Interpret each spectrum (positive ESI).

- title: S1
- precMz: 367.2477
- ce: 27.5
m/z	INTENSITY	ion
55.055	20	C4H7+
57.034	19	C3H5O+
67.055	28	C5H7+
69.071	28	C5H9+
71.086	21	C5H11+
79.055	28	C6H7+
81.071	32	C6H9+
91.055	27	C7H7+
93.070	27	C7H9+
95.086	23	C7H11+
97.102	9	C7H13+
99.081	14	C6H11O+
105.070	24	C8H9+
107.049	9	C7H7O+
107.086	20	C8H11+
109.101	11	C8H13+
114.030	30
119.086	17	C9H11+
121.101	12	C9H13+
128.046	100
131.086	12	C10H11+
133.101	12	C10H13+
219.174	64	C15H23O+
275.200	23
293.211	72
312.037	9
349.239	12	C21H33O4+
367.250	31	precursor
Call: Tentative composition C21H35O5+. The call may need more than this one scan. Confidence 0.59.

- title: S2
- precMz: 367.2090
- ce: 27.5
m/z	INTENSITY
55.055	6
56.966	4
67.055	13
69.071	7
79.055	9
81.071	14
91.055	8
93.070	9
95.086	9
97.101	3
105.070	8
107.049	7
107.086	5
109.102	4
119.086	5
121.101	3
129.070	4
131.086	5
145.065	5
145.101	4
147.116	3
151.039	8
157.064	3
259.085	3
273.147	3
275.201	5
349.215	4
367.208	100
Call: Fragments with one fitting formula: 151.039 C8H7O3+, 145.101 C11H13+, 131.086 C10H11+, 129.070 C10H9+, 119.086 C9H11+, 109.102 C8H13+, 107.086 C8H11+, 107.049 C7H7O+, 105.070 C8H9+, 97.101 C7H13+, 95.086 C7H11+, 93.070 C7H9+, 91.055 C7H7+, 81.071 C6H9+, 79.055 C6H7+. No confident formula. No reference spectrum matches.

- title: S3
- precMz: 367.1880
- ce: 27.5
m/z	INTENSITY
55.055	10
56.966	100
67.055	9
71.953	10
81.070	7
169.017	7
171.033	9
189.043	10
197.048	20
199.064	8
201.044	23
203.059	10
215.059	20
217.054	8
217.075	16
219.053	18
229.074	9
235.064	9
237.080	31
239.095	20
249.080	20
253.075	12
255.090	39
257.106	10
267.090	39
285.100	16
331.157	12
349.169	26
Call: Probably not a sample metabolite as such: calcium adduct ion, CaC14H33NO7+. Confidence 0.58.

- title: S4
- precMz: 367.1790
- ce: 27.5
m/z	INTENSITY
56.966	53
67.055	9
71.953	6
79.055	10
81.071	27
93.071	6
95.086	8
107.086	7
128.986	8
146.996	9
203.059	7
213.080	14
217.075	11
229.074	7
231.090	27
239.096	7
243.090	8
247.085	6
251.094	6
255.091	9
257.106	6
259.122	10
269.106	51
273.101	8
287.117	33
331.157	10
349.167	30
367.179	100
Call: Likely metal adduct ion. Confidence 0.56.

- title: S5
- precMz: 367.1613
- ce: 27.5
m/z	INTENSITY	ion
57.034	7	C3H5O+
60.045	5	C2H6NO+
69.034	15	C4H5O+
70.066	23	C4H8N+
71.050	6	C4H7O+
72.082	9	C4H10N+
81.034	9	C5H5O+
84.081	10	C5H10N+
86.097	16	C5H12N+
91.055	8	C7H7+
99.044	7	C5H7O2+
107.050	9	C7H7O+
120.081	10	C8H10N+
135.066	5	C5H11O4+
145.076	12	C9H9N2+
147.091	8	C9H11N2+
159.080	6	C11H11O+
159.092	16	C10H11N2+
173.129	8	C8H17N2O2+
174.133	8
185.108	5	C12H13N2+
190.097	54	C10H12N3O+
191.082	100	C10H11N2O2+
271.108	5	C15H15N2O3+
289.118	12	C15H17N2O4+
306.145	37	C15H20N3O4+
324.155	14
367.162	36	precursor
Call: C16H23N4O6+; most likely C16H22N4O6 as [M+H]+. No structure assigned. Confidence 0.71.

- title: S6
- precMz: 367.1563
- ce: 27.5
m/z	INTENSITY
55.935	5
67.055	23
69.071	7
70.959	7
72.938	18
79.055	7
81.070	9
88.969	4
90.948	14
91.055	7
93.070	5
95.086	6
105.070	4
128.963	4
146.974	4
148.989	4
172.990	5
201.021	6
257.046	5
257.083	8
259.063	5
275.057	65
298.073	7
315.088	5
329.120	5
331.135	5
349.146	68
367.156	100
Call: Fragments with one fitting formula: 105.070 C8H9+, 95.086 C7H11+, 93.070 C7H9+, 91.055 C7H7+, 81.070 C6H9+, 79.055 C6H7+, 69.071 C5H9+. No confident formula. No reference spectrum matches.

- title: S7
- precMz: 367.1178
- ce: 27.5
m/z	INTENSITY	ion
55.055	7	C4H7+
57.034	6	C3H5O+
67.055	16	C5H7+
69.071	8	C5H9+
79.055	15	C6H7+
81.071	23	C6H9+
91.055	14	C7H7+
93.070	11	C7H9+
95.050	7	C6H7O+
95.086	11	C7H11+
103.055	8	C8H7+
105.070	13	C8H9+
107.050	100	C7H7O+
107.086	7	C8H11+
119.086	8	C9H11+
131.049	35	C9H7O+
131.086	9	C10H11+
133.101	7	C10H13+
136.062	10
137.046	6	C4H9O5+
145.101	6	C11H13+
147.117	6
169.065	12	C12H9O+
220.088	7
235.112	8	C17H15O+
245.097	6	C18H13O+
263.107	23	C18H15O2+
275.201	15
Call: Tentative composition C21H19O6+. Confidence 0.76.

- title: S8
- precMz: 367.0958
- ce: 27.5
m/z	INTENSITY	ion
84.045	12	C4H6NO+
90.038	12	C3H8NS+
110.060	4	C6H8NO+
111.044	4	C6H7O2+
118.032	12	C4H8NOS+
121.029	100	C7H5O2+
130.050	9	C5H8NO3+
156.048	18	C7H10NOS+
184.043	17	C8H10NO2S+
229.064	12	C9H13N2O3S+
247.075	25	C9H15N2O4S+
Call: Tentative composition C16H19N2O6S+. Confidence 0.61.

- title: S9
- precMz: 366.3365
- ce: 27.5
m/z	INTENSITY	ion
55.055	27	C4H7+
67.055	66	C5H7+
69.071	29	C5H9+
79.055	13	C6H7+
81.071	64	C6H9+
83.086	13	C6H11+
91.055	6	C7H7+
93.070	10	C7H9+
95.086	41	C7H11+
107.086	7	C8H11+
109.102	14	C8H13+
121.102	5	C9H13+
123.117	4	C9H15+
307.263	100	C20H35O2+
308.266	4
366.337	78	precursor
Call: Tentatively the lipid FA 18:2 ester of choline (C23H44NO2, [M]+). Confidence 0.65.

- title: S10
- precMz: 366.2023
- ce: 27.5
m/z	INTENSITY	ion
60.045	22	C2H6NO+
69.034	5	C4H5O+
70.066	22	C4H8N+
72.081	6	C4H10N+
81.070	5	C6H9+
84.081	9	C5H10N+
86.097	77	C5H12N+
87.056	17	C3H7N2O+
91.055	5	C7H7+
107.050	7	C7H7O+
110.072	6	C5H8N3+
120.081	49	C8H10N+
128.107	10	C7H14NO+
162.091	5	C10H12NO+
166.087	12	C9H12NO2+
169.065	4	C12H9O+
173.129	100	C8H17N2O2+
190.098	14	C10H12N3O+
191.082	25	C10H11N2O2+
201.124	20	C9H17N2O3+
207.113	9	C11H15N2O2+
230.154	5	C15H20NO+
292.189	7
306.145	11	C15H20N3O4+
Call: Tentatively Ser-Leu-Phe, CC(C)CC(NC(=O)C(N)CO)C(=O)NC(Cc1ccccc1)C(=O)O or a related isomer (C18H27N3O5, [M+H]+). Class: Polypeptides. Confidence 0.52.
Possible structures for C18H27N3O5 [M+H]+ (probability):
  26% Ser-Leu-Phe, CC(C)CC(NC(=O)C(N)CO)C(=O)NC(Cc1ccccc1)C(=O)O
  7% Ser-Ile-Phe, CCC(C)C(NC(=O)C(N)CO)C(=O)NC(Cc1ccccc1)C(=O)O
  67% not listed

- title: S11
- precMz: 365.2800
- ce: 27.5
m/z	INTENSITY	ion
55.055	20	C4H7+
56.050	7	C3H6N+
67.055	54	C5H7+
68.050	7	C4H6N+
69.071	28	C5H9+
79.055	25	C6H7+
81.071	53	C6H9+
83.086	12	C6H11+
87.056	21	C3H7N2O+
88.040	7	C3H6NO2+
91.055	17	C7H7+
93.071	30	C7H9+
95.086	43	C7H11+
97.102	7	C7H13+
105.070	12	C8H9+
107.086	12	C8H11+
109.102	14	C8H13+
119.086	8	C9H11+
121.102	17	C9H13+
133.101	8	C10H13+
135.117	11	C10H15+
149.133	8	C11H17+
250.254	7	C17H32N+
260.237	13	C18H30N+
276.268	10	C19H34N+
319.274	12
320.259	10	C20H34NO2+
365.279	100	precursor
Call: C21H37N2O3+; most likely C21H36N2O3 as [M+H]+. No structure assigned. Confidence 0.84.
Possible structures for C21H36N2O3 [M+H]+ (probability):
  14% CCC=CCC=CCC=CCCCCCCCNC(CC(N)=O)C(=O)O (in silico)
  86% not listed

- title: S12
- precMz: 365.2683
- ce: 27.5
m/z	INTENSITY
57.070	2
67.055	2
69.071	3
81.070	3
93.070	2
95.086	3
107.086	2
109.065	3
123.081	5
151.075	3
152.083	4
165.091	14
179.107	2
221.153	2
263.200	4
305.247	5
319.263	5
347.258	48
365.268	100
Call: C22H37O4+; most likely C22H36O4 as [M+H]+. No structure assigned.

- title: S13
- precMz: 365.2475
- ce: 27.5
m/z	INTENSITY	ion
55.055	22	C4H7+
57.071	31	C4H9+
67.055	42	C5H7+
69.071	23	C5H9+
79.055	32	C6H7+
81.071	33	C6H9+
91.055	34	C7H7+
93.070	48	C7H9+
95.050	51	C6H7O+
95.086	34	C7H11+
105.070	51	C8H9+
107.086	38	C8H11+
119.086	53	C9H11+
123.081	26	C8H11O+
131.085	26	C10H11+
133.101	30	C10H13+
143.085	36	C11H11+
145.101	39	C11H13+
157.101	45	C12H13+
159.117	39	C12H15+
165.091	45	C10H13O2+
171.117	22	C13H15+
183.117	30	C14H15+
185.132	44	C14H17+
195.117	28	C15H15+
197.133	24	C15H17+
209.132	25	C16H17+
347.261	100
Call: Ion formula C25H33O2+; adduct and structure open. Confidence 1.00.

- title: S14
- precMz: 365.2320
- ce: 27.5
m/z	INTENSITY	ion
55.055	37	C4H7+
57.034	12	C3H5O+
57.071	13	C4H9+
67.055	37	C5H7+
69.034	13	C4H5O+
69.071	64	C5H9+
70.041	12
79.055	30	C6H7+
81.071	29	C6H9+
83.086	13	C6H11+
91.055	18	C7H7+
93.070	20	C7H9+
95.086	12	C7H11+
97.029	17	C5H5O2+
97.102	20	C7H13+
105.070	15	C8H9+
107.086	16	C8H11+
119.086	13	C9H11+
125.096	14	C8H13O+
196.914	16
198.911	26
223.133	34	C13H19O3+
267.995	20
268.989	29
273.185	12	C18H25O2+
291.195	100
347.130	27
365.232	40	precursor
Call: Ion formula C21H33O5+; adduct and structure open. Confidence 0.99.

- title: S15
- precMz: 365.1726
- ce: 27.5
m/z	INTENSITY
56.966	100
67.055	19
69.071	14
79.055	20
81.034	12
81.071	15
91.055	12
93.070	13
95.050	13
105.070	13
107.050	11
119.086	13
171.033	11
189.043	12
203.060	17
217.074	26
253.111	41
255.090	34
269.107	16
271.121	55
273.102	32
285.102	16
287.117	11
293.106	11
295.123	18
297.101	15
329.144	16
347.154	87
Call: Probably not a sample metabolite as such: calcium adduct ion, CaC14H31NO7+. Confidence 0.53.

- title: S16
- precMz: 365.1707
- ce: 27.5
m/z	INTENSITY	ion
67.055	5	C5H7+
69.071	8	C5H9+
83.061	6	C4H7N2+
84.045	17	C4H6NO+
101.071	4	C4H9N2O+
107.049	12	C7H7O+
129.066	12	C5H9N2O2+
130.050	7	C5H8NO3+
141.055	5	C7H9O3+
151.039	100	C8H7O3+
152.107	5	C9H14NO+
169.134	9	C9H17N2O+
197.128	13	C10H17N2O2+
215.139	8	C10H19N2O3+
Call: C18H25N2O6+; most likely C18H24N2O6 as [M+H]+. No structure assigned. Confidence 0.79.

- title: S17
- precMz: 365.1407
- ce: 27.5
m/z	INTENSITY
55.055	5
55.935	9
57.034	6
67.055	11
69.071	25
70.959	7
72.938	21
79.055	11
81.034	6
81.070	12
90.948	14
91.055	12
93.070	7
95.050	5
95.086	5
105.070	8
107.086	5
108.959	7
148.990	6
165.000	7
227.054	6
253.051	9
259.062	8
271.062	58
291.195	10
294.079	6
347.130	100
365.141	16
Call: Probably not a sample metabolite as such: iron adduct ion, FeC18H29O4+. Confidence 0.56.

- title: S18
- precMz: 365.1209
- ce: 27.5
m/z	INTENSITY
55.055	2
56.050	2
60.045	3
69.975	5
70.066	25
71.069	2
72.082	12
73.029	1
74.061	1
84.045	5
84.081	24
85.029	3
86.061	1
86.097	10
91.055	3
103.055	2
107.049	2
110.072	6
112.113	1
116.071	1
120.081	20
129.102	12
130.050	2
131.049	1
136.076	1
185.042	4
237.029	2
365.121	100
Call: Fragments with one fitting formula: 136.076 C8H10NO+, 130.050 C5H8NO3+, 129.102 C6H13N2O+, 120.081 C8H10N+, 116.071 C5H10NO2+, 112.113 C7H14N+, 110.072 C5H8N3+, 107.049 C7H7O+, 103.055 C8H7+, 91.055 C7H7+, 86.097 C5H12N+, 86.061 C4H8NO+, 85.029 C4H5O2+, 84.081 C5H10N+, 84.045 C4H6NO+, 74.061 C3H8NO+. No confident formula. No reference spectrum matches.

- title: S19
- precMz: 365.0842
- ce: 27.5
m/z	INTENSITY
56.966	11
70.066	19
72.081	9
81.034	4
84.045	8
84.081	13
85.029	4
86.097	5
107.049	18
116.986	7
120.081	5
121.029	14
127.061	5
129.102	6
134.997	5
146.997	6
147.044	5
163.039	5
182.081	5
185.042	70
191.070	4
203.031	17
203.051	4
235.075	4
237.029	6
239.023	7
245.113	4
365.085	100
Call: Mass differences fit C6H10O5 to 203.031. Fragments with one fitting formula: 129.102 C6H13N2O+, 120.081 C8H10N+, 107.049 C7H7O+, 86.097 C5H12N+, 85.029 C4H5O2+, 84.081 C5H10N+, 84.045 C4H6NO+, 72.081 C4H10N+, 70.066 C4H8N+. No confident formula. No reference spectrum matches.

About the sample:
Organism listed for the study: Cucurbita moschata
Acquired on: Q Exactive
Data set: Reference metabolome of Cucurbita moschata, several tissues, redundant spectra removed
